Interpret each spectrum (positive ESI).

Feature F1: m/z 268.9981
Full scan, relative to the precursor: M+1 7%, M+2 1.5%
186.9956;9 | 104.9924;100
Likely salt cluster ion: C6H9O6Na4+. (p = 0.97). It comes off at 17.1 min. CE 20.

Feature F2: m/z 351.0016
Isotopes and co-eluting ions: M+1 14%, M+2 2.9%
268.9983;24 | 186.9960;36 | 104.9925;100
Likely salt cluster ion: C8H12O8Na5+. (p = 0.88). It comes off at 17.2 min. CE 20.

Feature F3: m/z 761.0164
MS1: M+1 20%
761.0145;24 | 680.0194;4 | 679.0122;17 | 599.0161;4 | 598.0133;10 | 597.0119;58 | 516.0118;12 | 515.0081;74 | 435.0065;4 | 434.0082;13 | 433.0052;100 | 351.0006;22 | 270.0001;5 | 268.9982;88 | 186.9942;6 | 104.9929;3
Likely salt cluster ion: C18H27O18Na10+. (p = 0.63). It comes off at 17.2 min. CE 20.

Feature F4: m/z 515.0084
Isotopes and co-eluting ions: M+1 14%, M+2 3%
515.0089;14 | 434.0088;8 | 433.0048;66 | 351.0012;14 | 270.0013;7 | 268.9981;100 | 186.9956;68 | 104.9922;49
Likely salt cluster ion: C12H18O12Na7+. (p = 0.92). It comes off at 17.2 min. CE 20.

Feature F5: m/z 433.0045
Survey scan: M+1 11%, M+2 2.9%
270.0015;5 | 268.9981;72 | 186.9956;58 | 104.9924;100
Likely salt cluster ion: C10H15O10Na6+. (p = 0.87). It comes off at 17.2 min. CE 20.

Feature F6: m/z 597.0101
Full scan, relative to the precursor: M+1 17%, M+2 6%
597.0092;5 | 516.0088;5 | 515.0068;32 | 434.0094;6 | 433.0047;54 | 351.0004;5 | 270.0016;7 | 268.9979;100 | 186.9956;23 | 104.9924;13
Likely salt cluster ion: C14H21O14Na8+. (p = 0.87). It comes off at 17.2 min. CE 20.

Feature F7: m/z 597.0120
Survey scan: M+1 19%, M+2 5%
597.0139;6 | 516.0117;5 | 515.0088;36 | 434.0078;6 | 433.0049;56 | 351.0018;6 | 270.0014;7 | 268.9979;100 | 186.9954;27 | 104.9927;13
Likely salt cluster ion: C14H21O14Na8+. (p = 0.87). It comes off at 17.2 min. CE 20.

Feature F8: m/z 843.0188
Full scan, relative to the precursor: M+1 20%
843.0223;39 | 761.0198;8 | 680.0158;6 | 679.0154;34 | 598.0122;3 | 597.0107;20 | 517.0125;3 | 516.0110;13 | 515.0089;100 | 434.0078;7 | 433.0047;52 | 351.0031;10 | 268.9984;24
Likely salt cluster ion: C20H30O20Na11+. (p = 0.83). It comes off at 17.2 min. CE 20.

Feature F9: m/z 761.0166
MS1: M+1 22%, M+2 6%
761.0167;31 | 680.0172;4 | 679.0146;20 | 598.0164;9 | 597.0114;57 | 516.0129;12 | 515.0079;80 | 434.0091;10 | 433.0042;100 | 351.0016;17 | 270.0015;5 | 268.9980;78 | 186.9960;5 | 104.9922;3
Likely salt cluster ion: C18H27O18Na10+. (p = 0.86). It comes off at 17.3 min. CE 20.

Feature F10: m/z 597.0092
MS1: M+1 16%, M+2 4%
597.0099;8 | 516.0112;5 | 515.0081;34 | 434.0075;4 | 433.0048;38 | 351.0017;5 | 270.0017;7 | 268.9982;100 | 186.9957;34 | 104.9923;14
Likely salt cluster ion: C14H21O14Na8+. (p = 0.87). It comes off at 17.4 min. CE 20.

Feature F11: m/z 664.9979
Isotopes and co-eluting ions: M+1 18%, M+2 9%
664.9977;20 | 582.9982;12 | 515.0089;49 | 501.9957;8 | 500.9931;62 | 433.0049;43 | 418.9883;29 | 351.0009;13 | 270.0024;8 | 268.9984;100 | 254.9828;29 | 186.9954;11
Formula candidates: C22H18O22P+ 0.29. It comes off at 17.2 min. CE 20.

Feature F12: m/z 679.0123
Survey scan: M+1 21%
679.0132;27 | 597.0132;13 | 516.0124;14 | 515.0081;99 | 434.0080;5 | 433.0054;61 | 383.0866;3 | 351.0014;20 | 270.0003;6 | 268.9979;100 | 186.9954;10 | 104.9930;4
Likely salt cluster ion: C16H24O16Na9+. (p = 0.87). It comes off at 17.2 min. CE 20.

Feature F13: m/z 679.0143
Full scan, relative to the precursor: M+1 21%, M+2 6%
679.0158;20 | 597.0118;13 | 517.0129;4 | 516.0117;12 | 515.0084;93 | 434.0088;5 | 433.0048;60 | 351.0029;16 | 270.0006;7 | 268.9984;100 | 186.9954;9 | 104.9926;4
Likely salt cluster ion: C16H24O16Na9+. (p = 0.87). It comes off at 17.2 min. CE 20.

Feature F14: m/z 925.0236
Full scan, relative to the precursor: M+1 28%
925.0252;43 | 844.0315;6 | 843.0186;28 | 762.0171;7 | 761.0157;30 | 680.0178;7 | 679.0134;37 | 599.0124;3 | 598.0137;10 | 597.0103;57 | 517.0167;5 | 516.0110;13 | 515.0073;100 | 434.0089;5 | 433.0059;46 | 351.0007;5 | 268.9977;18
Likely salt cluster ion: C22H33O22Na12+. (p = 0.77). It comes off at 17.3 min. CE 20.

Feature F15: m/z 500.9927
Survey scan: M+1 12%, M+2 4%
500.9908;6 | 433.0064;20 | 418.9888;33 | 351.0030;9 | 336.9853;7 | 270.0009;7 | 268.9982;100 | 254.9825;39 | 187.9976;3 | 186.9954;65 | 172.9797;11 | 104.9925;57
Formula candidates: C17H13N2O12S2+ 0.08. It comes off at 17.2 min. CE 20.

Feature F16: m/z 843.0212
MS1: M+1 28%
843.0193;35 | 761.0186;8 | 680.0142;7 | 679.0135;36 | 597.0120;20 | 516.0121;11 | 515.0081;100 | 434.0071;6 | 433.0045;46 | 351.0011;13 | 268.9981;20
Likely salt cluster ion: C20H30O20Na11+. (p = 0.83). It comes off at 17.2 min. CE 20.

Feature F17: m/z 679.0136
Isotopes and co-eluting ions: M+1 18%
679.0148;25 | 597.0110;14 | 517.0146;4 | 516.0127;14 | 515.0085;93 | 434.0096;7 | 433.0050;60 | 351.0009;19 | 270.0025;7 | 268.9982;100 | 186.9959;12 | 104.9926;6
Likely salt cluster ion: C16H24O16Na9+. (p = 0.87). It comes off at 17.3 min. CE 20.

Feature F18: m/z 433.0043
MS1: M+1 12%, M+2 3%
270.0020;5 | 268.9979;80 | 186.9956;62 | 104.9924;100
Likely salt cluster ion: C10H15O10Na6+. (p = 0.87). It comes off at 17.1 min. CE 20.

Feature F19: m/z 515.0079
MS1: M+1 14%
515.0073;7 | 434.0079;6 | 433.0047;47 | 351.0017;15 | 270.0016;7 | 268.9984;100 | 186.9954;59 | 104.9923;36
Likely salt cluster ion: C12H18O12Na7+. (p = 0.92). It comes off at 17.1 min. CE 20.

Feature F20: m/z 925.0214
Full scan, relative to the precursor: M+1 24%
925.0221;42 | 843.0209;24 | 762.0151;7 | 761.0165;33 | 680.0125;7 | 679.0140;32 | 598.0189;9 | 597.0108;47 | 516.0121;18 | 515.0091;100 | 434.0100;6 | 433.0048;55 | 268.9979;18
Likely salt cluster ion: C22H33O22Na12+. (p = 0.77). It comes off at 17.3 min. CE 20.

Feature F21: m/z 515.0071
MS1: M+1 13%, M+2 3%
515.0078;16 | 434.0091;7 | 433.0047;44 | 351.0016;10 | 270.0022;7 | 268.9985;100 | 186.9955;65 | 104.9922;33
Likely salt cluster ion: C12H18O12Na7+. (p = 0.92). It comes off at 17.3 min. CE 20.

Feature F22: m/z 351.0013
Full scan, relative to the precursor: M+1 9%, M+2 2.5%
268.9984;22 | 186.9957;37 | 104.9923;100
Likely salt cluster ion: C8H12O8Na5+. (p = 0.88). It comes off at 17.2 min. CE 20.

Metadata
Organism or sample type: Homo sapiens
Mass spectrometer: Bruker Impact II QqTOF
Preparation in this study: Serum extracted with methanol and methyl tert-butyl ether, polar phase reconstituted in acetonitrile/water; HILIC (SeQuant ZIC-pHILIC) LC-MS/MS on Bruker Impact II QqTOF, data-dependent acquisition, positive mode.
Run details: method: HILIC; SeQuant ZIC-pHILIC Column; Bruker Impact II QqTOF; clinical group: compensated NAFLD-related cirrhosis; material: serum; chromatography: HILIC; SeQuant ZIC-pHILIC Column
Dataset: Cirrhosis-related metabolomics study
